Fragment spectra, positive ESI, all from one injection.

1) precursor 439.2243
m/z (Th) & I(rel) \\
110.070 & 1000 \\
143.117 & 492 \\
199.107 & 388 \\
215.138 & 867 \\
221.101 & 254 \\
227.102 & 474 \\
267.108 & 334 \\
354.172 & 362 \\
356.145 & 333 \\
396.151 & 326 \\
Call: No confident match or formula. Eluted at 2.3 min.

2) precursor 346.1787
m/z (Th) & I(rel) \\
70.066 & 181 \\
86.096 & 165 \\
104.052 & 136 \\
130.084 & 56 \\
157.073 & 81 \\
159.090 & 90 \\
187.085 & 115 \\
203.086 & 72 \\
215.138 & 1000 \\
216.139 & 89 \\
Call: Tentatively Pro-Met-Val, CSCCC(NC(=O)C1CCCN1)C(=O)NC(C(=O)O)C(C)C or a related isomer (C15H27N3O4S, [M+H]+). A better scan would help confirm this. Eluted at 2.3 min.
Ranked candidates for C15H27N3O4S [M+H]+: Pro-Met-Val, CSCCC(NC(=O)C1CCCN1)C(=O)NC(C(=O)O)C(C)C: 0.50; other: 0.50

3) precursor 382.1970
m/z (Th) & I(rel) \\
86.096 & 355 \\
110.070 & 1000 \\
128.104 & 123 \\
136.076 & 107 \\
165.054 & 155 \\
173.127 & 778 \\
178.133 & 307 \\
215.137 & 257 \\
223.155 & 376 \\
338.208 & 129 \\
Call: Ion C18H28N3O6+, likely [M+H]+ of C18H27N3O6; structure open. Class: Polypeptides. Eluted at 2.4 min.
Ranked candidates for C18H27N3O6 [M+H]+: Ser-Ile-Tyr, CCC(C)C(NC(=O)C(N)CO)C(=O)NC(Cc1ccc(O)cc1)C(=O)O: 0.06; Ser-Leu-Tyr, CC(C)CC(NC(=O)C(N)CO)C(=O)NC(Cc1ccc(O)cc1)C(=O)O: 0.06; other: 0.88

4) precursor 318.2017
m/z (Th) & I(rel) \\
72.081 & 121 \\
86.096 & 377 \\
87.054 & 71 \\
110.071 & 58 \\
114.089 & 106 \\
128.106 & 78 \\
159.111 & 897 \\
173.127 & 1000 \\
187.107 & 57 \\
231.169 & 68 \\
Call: Tentatively Ser-Val-Leu, CC(C)CC(NC(=O)C(NC(=O)C(N)CO)C(C)C)C(=O)O or a related isomer (C14H27N3O5, [M+H]+). Class: Carboxylic acids and derivatives. Eluted at 2.5 min.
Ranked candidates for C14H27N3O5 [M+H]+: Ser-Val-Ile, CCC(C)C(NC(=O)C(NC(=O)C(N)CO)C(C)C)C(=O)O: 0.20; Ser-Val-Leu, CC(C)CC(NC(=O)C(NC(=O)C(N)CO)C(C)C)C(=O)O: 0.15; Ser-Leu-Val, CC(C)CC(NC(=O)C(N)CO)C(=O)NC(C(=O)O)C(C)C: 0.07; other: 0.58

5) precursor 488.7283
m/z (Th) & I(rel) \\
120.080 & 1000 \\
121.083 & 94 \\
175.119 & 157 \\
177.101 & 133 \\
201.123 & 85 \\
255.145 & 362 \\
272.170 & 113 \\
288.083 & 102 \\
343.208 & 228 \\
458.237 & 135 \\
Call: Unassigned. Eluted at 2.5 min.

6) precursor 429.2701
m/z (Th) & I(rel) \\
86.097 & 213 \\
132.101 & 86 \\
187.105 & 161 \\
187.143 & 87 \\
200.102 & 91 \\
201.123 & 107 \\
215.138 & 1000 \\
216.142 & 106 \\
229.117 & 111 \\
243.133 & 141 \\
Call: Ion formula probably C20H37N4O6+. Eluted at 2.5 min.

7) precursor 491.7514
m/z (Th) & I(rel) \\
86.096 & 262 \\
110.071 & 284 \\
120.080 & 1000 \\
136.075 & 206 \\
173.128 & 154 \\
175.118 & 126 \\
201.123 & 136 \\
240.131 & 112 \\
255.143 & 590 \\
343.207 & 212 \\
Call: Low-mass fragments fit 136.075 C8H10NO+, 86.096 C5H12N+. Eluted at 2.6 min.

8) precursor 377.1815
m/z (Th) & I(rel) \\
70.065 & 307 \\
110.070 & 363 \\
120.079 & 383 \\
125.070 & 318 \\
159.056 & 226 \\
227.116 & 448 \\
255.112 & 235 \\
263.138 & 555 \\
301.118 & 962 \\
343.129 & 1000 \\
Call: Ion formula probably C18H25N4O5+. Eluted at 2.6 min.

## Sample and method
Sample origin: Mus musculus
Mass spectrometer: impact
Sample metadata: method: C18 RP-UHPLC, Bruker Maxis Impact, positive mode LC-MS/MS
Tags: GNPS, Metabolomics, mus musculus
